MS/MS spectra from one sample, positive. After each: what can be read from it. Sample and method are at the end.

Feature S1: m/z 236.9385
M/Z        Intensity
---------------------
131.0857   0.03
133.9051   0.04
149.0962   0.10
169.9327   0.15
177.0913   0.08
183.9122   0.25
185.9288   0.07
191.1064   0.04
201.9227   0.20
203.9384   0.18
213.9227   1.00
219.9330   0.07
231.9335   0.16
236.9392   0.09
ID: Reads as inorganic or metal-containing ion. Estimated probability 0.80. Elutes at 0.6 min.

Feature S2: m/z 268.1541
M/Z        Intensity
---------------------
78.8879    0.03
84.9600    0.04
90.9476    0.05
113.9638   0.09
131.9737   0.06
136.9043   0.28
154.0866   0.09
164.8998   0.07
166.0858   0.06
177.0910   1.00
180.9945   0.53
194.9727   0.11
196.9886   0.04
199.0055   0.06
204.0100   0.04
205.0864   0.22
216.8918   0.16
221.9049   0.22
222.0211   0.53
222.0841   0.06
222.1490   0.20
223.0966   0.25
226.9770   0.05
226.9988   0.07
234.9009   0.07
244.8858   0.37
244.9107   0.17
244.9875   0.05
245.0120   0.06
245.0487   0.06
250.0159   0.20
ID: Tentative composition C14H22NO4+. Much of the strong signal is not assigned to this ion. Elutes at 0.6 min.

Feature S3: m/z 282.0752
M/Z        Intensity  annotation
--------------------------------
182.0600   0.03       C12H8NO+ (loss of C4H4O3)
210.0554   0.10       C13H8NO2+ (loss of C3H4O2)
210.0910   0.05       C14H12NO+ (loss of C2O3)
238.0863   0.58       C15H12NO2+ (loss of CO2)
240.9420   0.02
282.0756   1.00       C16H12NO4+ precursor
ID: Likely formula C16H11NO4 ([M+H]+, ion C16H12NO4+). Estimated probability 0.81. Elutes at 1.6 min.

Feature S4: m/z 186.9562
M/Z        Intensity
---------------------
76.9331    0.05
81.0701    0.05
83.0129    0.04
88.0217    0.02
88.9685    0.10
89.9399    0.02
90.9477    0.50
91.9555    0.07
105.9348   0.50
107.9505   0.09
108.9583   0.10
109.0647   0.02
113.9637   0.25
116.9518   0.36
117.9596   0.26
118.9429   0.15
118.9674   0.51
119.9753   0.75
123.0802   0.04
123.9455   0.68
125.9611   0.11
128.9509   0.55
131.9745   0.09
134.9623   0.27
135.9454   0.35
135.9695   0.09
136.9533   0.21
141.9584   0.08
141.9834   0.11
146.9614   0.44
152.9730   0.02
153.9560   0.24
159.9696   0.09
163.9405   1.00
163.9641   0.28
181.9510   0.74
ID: Reads as inorganic or metal-containing ion. Estimated probability 0.80. Elutes at 1.9 min.

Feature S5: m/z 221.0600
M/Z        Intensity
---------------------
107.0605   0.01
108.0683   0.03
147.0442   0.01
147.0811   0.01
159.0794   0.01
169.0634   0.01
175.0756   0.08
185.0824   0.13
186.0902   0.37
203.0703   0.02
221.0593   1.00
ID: Ranked ion formulas (unconfirmed): C10H10ClN4+, score 0.22. Losses from the precursor: HCl to 185.0824. Elutes at 2.3 min.

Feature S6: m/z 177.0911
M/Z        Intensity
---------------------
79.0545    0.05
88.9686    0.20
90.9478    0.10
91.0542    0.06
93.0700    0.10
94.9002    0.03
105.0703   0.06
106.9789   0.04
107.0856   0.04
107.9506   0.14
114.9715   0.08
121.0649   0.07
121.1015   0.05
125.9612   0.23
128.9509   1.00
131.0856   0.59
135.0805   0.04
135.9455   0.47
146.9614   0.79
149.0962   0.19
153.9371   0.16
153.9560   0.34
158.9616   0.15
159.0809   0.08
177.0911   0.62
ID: Tentative composition C11H13O2+. Much of the strong signal is not assigned to this ion. Elutes at 2.3 min.

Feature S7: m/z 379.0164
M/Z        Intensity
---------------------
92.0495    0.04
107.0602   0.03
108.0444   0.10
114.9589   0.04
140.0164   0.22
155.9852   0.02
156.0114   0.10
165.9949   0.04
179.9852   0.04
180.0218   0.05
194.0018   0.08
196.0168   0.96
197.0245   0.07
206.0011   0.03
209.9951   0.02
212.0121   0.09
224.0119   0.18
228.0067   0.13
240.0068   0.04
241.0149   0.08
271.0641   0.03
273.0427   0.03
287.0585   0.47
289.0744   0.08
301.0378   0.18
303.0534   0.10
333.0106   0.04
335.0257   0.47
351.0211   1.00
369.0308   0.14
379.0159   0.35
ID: Ranked ion formulas (unconfirmed): C14H11N4O5S2+, score 0.15. Losses from the precursor: CO to 351.0211, CO2 to 335.0257. Elutes at 3.1 min.

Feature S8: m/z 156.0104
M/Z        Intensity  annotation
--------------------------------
79.0181    0.02
80.0497    0.03
80.0575    0.03
81.0700    0.09
82.0733    0.27
86.0682    0.03
90.9477    0.05
92.0495    0.69       C6H6N+ (loss of O2S)
94.0732    0.03
96.0446    0.03
96.0524    0.02
108.0444   1.00       C6H6NO+ (loss of OS)
109.0648   0.07
110.0601   0.37
110.0682   0.41
113.9637   0.11       C3NO2S+ (loss of C3H6)
114.9663   0.11
131.9744   0.06
132.9765   0.07
138.0631   0.16
156.0114   0.08       C6H6NO2S+ precursor
ID: Tentatively Sulfanilic acid, Nc1ccc(S(=O)(=O)O)cc1 (C6H7NO3S, [M+H-H2O]+). Estimated probability 0.70. Elutes at 3.2 min.
Ranked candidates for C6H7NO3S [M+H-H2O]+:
- Sulfanilic acid, Nc1ccc(S(=O)(=O)O)cc1: 70%
- Aniline-2-sulfonic acid, Nc1ccccc1S(=O)(=O)O: 3%
- none of these: 27%

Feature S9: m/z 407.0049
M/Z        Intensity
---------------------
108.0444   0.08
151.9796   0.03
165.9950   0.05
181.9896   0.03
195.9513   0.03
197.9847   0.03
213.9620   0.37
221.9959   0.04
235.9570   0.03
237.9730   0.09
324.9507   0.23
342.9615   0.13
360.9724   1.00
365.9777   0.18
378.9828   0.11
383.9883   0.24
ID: Reads as inorganic or metal-containing ion. Estimated probability 0.80. Elutes at 3.2 min.

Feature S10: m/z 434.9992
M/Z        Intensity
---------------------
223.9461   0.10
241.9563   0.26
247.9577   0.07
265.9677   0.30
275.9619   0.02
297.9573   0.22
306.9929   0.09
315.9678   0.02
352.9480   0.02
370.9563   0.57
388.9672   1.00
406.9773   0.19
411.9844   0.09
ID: Reads as inorganic or metal-containing ion. Estimated probability 0.65. Elutes at 3.3 min.

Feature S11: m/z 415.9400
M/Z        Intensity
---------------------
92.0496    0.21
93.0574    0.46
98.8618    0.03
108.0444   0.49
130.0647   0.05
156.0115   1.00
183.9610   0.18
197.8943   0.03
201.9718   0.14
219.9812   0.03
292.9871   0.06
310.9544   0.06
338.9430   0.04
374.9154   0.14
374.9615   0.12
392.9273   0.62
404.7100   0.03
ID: Not annotated. Elutes at 3.7 min.

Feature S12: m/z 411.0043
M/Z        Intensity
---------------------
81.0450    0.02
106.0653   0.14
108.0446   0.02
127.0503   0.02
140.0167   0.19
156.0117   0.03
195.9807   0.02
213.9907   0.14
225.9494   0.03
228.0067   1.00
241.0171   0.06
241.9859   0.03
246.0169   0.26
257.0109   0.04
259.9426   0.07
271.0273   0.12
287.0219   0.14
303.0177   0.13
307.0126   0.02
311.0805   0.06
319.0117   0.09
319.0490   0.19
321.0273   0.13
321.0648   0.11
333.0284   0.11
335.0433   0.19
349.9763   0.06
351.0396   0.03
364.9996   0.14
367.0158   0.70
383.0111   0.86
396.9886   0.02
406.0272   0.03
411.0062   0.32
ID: Ranked ion formulas (unconfirmed): C16H12ClN2O7S+, score 0.42. Losses from the precursor: CO to 383.0111, CO2 to 367.0158, CH2O2 to 364.9996. Elutes at 4.3 min.

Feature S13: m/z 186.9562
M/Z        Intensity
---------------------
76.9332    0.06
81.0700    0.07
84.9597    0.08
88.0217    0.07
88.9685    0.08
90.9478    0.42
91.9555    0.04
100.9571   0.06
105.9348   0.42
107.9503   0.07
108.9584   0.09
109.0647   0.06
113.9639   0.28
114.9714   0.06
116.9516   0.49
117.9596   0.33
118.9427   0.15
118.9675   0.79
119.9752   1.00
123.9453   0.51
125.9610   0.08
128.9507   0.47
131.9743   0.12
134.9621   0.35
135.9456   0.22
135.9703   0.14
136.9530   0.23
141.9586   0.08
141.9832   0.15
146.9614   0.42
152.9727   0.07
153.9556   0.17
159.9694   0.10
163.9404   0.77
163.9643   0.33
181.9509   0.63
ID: Reads as inorganic or metal-containing ion. Estimated probability 0.80. Elutes at 4.4 min.

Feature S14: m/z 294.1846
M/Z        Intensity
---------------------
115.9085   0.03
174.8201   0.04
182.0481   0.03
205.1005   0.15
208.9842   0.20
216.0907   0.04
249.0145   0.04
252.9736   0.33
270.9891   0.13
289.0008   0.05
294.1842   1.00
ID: Tentative composition C20H24NO+. This ion alone may not settle the call. Elutes at 4.6 min.

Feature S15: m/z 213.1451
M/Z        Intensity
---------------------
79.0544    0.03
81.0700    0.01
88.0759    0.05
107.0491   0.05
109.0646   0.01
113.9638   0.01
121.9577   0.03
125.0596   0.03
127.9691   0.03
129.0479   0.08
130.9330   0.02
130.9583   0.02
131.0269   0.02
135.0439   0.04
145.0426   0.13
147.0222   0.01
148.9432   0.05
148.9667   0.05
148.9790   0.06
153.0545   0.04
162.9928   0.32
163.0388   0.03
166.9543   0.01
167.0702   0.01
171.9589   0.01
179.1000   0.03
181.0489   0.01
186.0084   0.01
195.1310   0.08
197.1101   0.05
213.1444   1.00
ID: Unknown. Elutes at 4.7 min.

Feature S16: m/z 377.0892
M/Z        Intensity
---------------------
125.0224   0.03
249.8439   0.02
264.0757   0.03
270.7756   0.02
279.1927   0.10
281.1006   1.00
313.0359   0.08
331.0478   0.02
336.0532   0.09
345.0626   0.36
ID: Ranked ion formulas (unconfirmed): C15H21O9S+, score 0.23. Losses from the precursor: CH4O to 345.0626. Elutes at 4.7 min.

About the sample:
Mass spectrometer: Q Exactive
Run type: pooled QC
Method: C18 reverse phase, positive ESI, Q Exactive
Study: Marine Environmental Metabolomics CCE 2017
